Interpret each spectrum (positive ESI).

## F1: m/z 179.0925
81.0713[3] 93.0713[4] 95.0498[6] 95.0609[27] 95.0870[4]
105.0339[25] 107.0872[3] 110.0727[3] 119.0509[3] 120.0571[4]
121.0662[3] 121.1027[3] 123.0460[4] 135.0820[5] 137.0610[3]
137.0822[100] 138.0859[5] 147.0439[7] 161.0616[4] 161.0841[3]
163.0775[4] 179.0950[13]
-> Best ion formula, uncertain: C8H11N4O+. A better scan would help confirm this. Estimated probability 0.78. Observed at 0.4 min.
Peak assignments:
  179.0950 = C8H11N4O+ (precursor)
  137.0822 = C6H9N4+ loss of C2H2O
  95.0609 = C5H7N2+ loss of C3H4N2O
  95.0498 = C6H7O+ loss of C2H4N4

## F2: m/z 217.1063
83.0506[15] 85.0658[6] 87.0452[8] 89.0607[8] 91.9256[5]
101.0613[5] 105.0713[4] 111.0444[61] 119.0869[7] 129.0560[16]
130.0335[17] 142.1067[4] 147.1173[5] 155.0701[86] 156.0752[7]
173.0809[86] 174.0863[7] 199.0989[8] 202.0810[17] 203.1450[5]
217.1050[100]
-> Fragments with one fitting formula: 147.1173 C11H15+, 111.0444 C6H7O2+. Observed at 0.4 min.

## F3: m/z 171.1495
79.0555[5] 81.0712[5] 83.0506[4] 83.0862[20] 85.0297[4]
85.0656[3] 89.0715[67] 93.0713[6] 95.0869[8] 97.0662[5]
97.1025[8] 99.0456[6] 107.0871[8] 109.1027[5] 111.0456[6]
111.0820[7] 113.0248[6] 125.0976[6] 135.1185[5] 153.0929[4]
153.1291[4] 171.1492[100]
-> Likely formula C9H18N2O ([M+H]+, ion C9H19N2O+). Estimated probability 0.88. Observed at 0.4 min.
Peak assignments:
  171.1492 = C9H19N2O+ (precursor)
  125.0976 = C8H13O+ loss of CH6N2
  97.1025 = C7H13+ loss of C2H6N2O
  97.0662 = C6H9O+ loss of C3H10N2
  93.0713 = C7H9+ loss of C2H10N2O
  89.0715 = C3H9N2O+ loss of C6H10
  85.0656 = C5H9O+ loss of C4H10N2
  83.0862 = C6H11+ loss of C3H8N2O
  81.0712 = C6H9+ loss of C3H10N2O
  79.0555 = C6H7+ loss of C3H12N2O
Possible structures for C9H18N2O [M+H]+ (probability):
  24% 3-Cyclohexyl-1,1-dimethylurea, CN(C)C(=O)NC1CCCCC1
  5% 1-Cyclohexyl-3-ethylurea, CCNC(=O)NC1CCCCC1
  71% other

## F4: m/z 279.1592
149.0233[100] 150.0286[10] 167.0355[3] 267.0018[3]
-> Tentatively Dibutyl phthalate, CCCCOC(=O)c1ccccc1C(=O)OCCCC or a related isomer (C16H22O4, [M+H]+). Likely class: Benzene and substituted derivatives. A better scan would help confirm this. Estimated probability 0.58. Observed at 0.5 min.
Peak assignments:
  149.0233 = C8H5O3+
Possible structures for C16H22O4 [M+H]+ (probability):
  58% Dibutyl phthalate, CCCCOC(=O)c1ccccc1C(=O)OCCCC
  10% Diisobutyl phthalate, CC(C)COC(=O)c1ccccc1C(=O)OCC(C)C
  32% other

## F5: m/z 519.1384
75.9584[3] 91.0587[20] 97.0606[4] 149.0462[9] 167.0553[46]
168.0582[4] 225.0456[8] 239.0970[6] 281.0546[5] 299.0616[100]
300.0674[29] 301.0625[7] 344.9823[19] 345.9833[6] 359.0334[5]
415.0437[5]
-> Likely siloxane background ion. Estimated probability 0.95. Observed at 0.4 min.

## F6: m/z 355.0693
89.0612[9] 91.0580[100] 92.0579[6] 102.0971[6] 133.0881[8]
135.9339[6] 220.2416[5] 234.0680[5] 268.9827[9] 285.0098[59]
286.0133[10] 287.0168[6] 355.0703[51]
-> Likely siloxane background ion. Estimated probability 0.95. Observed at 0.4 min.

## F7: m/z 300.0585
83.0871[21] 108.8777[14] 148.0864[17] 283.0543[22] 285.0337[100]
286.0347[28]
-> Likely siloxane background ion. A better scan would help confirm this. Estimated probability 0.93. Observed at 0.4 min.

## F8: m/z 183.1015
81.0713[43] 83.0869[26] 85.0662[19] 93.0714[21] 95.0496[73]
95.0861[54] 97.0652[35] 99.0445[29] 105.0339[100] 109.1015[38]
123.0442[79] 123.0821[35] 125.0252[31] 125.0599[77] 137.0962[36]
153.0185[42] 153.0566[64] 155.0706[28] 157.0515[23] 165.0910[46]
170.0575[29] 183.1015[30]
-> Likely formula C10H14O3 ([M+H]+, ion C10H15O3+). Estimated probability 0.84. Observed at 0.4 min.
Peak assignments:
  183.1015 = C10H15O3+ (precursor)
  165.0910 = C10H13O2+ loss of H2O
  155.0706 = C8H11O3+ loss of C2H4
  137.0962 = C9H13O+ loss of CH2O2
  125.0599 = C7H9O2+ loss of C3H6O
  123.0442 = C7H7O2+ loss of C3H8O
  109.1015 = C8H13+ loss of C2H2O3
  105.0339 = C7H5O+ loss of C3H10O2
  99.0445 = C5H7O2+ loss of C5H8O
  97.0652 = C6H9O+ loss of C4H6O2
  95.0861 = C7H11+ loss of C3H4O3
  95.0496 = C6H7O+ loss of C4H8O2

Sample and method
Listed for the study as a whole: Homo sapiens, environmental samples
Instrument: Orbitrap (Q-Exactive)
Study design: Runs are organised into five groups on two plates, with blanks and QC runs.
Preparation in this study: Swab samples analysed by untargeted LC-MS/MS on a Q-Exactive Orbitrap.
Material: swab
